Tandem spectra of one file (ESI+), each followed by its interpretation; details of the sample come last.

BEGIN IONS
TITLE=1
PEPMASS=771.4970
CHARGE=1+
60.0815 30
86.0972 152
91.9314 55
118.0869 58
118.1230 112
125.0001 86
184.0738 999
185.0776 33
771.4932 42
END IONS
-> Small ions: 118.1230 C6H16NO+, 118.0869 C5H12NO2+, 86.0972 C5H12N+. No formula scored well. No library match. Retention 545 s.

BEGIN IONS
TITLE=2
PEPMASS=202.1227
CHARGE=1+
145.0886 9
173.0838 15
174.0916 411 C11H12NO+ (loss of C2H4)
175.0950 37
202.1229 999 C13H16NO+ precursor
END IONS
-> Tentatively 6-ethoxy-2,4-dimethylquinoline, CCOc1ccc2nc(C)cc(C)c2c1 (C13H15NO, [M+H]+). Retention 543 s.
Possible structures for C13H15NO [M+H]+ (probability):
- 0.67 6-ethoxy-2,4-dimethylquinoline, CCOc1ccc2nc(C)cc(C)c2c1
- 0.33 something else

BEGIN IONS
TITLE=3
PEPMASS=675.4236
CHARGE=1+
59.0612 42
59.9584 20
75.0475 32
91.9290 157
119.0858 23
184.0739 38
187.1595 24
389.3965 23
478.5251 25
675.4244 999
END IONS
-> Small ions: 119.0858 C9H11+, 59.0612 C2H7N2+. No formula scored well. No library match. Retention 545 s.

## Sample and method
Species: Homo sapiens
Acquired on: Q-Exactive
Preparation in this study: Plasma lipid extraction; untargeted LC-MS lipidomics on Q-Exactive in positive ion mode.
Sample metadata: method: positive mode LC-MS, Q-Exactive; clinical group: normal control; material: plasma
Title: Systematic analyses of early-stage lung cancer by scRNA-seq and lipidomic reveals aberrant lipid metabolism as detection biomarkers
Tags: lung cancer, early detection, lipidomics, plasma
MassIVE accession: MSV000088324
